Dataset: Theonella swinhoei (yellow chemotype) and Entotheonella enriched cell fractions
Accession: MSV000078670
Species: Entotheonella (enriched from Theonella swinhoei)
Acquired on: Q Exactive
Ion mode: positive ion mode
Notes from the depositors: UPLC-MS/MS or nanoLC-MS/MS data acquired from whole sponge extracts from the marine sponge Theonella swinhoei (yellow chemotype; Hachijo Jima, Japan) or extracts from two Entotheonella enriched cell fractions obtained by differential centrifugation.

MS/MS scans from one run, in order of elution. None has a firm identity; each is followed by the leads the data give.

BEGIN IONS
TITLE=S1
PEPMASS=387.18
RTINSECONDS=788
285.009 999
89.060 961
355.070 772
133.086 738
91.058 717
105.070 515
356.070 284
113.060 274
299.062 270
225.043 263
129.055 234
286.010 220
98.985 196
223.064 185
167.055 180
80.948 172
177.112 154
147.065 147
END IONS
By mass alone: 129.055 C6H9O3+, 113.060 C6H9O2+, 105.070 C8H9+, 89.060 C4H9O2+. Often a marker: 89.060 (polyethylene glycol unit); isomers are possible. No confident formula. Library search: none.

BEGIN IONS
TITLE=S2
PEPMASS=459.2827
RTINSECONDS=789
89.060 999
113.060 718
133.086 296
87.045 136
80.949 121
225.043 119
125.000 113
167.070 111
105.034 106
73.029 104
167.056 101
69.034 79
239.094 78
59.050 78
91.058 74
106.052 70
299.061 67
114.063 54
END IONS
By mass alone: 113.060 C6H9O2+, 89.060 C4H9O2+, 87.045 C4H7O2+, 73.029 C3H5O2+, 69.034 C4H5O+, 59.050 C3H7O+. Often a marker: 89.060 (polyethylene glycol unit); isomers are possible. No confident formula. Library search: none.

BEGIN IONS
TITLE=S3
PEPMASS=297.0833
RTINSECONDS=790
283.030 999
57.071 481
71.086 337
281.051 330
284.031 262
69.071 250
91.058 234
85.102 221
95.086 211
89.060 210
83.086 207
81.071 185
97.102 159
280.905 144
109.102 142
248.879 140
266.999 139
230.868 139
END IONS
By mass alone: 95.086 C7H11+, 89.060 C4H9O2+, 85.102 C6H13+, 83.086 C6H11+, 81.071 C6H9+, 71.086 C5H11+, 69.071 C5H9+. Often a marker: 89.060 (polyethylene glycol unit); isomers are possible. No confident formula. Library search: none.

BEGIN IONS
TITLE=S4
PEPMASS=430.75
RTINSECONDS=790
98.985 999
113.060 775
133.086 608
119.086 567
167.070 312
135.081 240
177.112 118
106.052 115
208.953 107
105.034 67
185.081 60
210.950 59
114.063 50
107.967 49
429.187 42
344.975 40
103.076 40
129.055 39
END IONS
By mass alone: 119.086 C9H11+, 113.060 C6H9O2+. No confident formula. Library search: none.

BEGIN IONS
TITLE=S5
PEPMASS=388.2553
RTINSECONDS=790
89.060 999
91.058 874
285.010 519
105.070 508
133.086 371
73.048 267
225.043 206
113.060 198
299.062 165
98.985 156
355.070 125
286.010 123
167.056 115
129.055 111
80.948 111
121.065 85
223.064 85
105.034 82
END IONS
By mass alone: 129.055 C6H9O3+, 121.065 C8H9O+, 113.060 C6H9O2+, 105.070 C8H9+, 89.060 C4H9O2+. Often a marker: 89.060 (polyethylene glycol unit); isomers are possible. No confident formula. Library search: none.

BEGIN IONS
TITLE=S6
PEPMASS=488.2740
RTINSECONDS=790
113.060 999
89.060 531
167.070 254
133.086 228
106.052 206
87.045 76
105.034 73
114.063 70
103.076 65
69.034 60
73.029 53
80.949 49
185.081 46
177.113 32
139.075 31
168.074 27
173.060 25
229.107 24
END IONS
By mass alone: 113.060 C6H9O2+, 103.076 C5H11O2+, 89.060 C4H9O2+, 87.045 C4H7O2+, 73.029 C3H5O2+, 69.034 C4H5O+. Often a marker: 89.060 (polyethylene glycol unit); isomers are possible. No confident formula. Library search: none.

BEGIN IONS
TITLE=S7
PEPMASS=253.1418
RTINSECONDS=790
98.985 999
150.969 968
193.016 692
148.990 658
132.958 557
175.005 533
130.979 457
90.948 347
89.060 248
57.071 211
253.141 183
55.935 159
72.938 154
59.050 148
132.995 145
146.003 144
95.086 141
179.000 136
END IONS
By mass alone: 95.086 C7H11+, 89.060 C4H9O2+, 59.050 C3H7O+. Often a marker: 89.060 (polyethylene glycol unit); isomers are possible. No confident formula. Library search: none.

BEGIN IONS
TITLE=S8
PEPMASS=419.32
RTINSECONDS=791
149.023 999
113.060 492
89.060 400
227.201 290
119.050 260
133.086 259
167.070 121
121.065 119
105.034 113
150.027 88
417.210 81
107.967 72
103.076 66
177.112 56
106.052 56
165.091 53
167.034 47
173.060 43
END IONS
By mass alone: 121.065 C8H9O+, 113.060 C6H9O2+, 103.076 C5H11O2+, 89.060 C4H9O2+. Often a marker: 89.060 (polyethylene glycol unit); isomers are possible. No confident formula. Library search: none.

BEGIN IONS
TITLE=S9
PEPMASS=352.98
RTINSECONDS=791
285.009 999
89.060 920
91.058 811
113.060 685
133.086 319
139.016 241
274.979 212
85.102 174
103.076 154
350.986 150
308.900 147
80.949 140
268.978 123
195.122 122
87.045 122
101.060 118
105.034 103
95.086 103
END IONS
By mass alone: 113.060 C6H9O2+, 103.076 C5H11O2+, 101.060 C5H9O2+, 95.086 C7H11+, 89.060 C4H9O2+, 87.045 C4H7O2+, 85.102 C6H13+. Often a marker: 89.060 (polyethylene glycol unit); isomers are possible. No confident formula. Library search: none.

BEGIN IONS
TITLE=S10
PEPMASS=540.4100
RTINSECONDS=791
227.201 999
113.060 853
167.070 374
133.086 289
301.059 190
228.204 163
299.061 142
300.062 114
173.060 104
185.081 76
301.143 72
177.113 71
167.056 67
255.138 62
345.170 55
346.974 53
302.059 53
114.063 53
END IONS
By mass alone: 113.060 C6H9O2+. No confident formula. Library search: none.

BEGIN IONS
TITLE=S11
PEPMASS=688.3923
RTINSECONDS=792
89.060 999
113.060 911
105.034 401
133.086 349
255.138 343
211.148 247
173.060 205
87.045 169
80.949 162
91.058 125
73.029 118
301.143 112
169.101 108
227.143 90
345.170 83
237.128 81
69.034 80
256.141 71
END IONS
By mass alone: 113.060 C6H9O2+, 89.060 C4H9O2+, 87.045 C4H7O2+, 73.029 C3H5O2+, 69.034 C4H5O+. Often a marker: 89.060 (polyethylene glycol unit); isomers are possible. No confident formula. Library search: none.

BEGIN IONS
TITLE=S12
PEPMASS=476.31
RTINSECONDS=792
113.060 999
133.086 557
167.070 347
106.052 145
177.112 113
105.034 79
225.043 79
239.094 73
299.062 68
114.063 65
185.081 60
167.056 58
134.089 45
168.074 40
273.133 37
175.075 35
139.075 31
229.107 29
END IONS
By mass alone: 113.060 C6H9O2+. No confident formula. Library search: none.

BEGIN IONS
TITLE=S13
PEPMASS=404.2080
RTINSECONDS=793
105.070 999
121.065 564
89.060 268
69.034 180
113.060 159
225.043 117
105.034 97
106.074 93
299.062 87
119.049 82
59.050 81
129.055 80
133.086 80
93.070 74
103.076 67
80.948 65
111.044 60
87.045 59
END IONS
By mass alone: 129.055 C6H9O3+, 121.065 C8H9O+, 113.060 C6H9O2+, 111.044 C6H7O2+, 105.070 C8H9+, 103.076 C5H11O2+, 93.070 C7H9+, 89.060 C4H9O2+, 87.045 C4H7O2+, 69.034 C4H5O+, 59.050 C3H7O+. Often a marker: 89.060 (polyethylene glycol unit); isomers are possible. No confident formula. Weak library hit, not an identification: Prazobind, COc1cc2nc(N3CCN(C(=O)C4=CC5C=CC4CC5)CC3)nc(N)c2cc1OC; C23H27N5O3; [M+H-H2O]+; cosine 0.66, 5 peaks.

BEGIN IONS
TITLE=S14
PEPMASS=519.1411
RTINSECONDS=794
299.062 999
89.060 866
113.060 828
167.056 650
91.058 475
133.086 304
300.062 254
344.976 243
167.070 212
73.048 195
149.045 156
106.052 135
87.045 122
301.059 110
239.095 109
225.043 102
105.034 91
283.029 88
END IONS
Likely metal adduct ion.

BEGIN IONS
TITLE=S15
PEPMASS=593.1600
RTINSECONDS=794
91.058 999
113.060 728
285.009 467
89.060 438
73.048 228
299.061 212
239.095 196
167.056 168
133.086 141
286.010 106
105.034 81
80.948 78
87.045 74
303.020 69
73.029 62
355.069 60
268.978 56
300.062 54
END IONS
By mass alone: 113.060 C6H9O2+, 89.060 C4H9O2+, 87.045 C4H7O2+, 73.029 C3H5O2+. Often a marker: 89.060 (polyethylene glycol unit); isomers are possible. No confident formula. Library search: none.
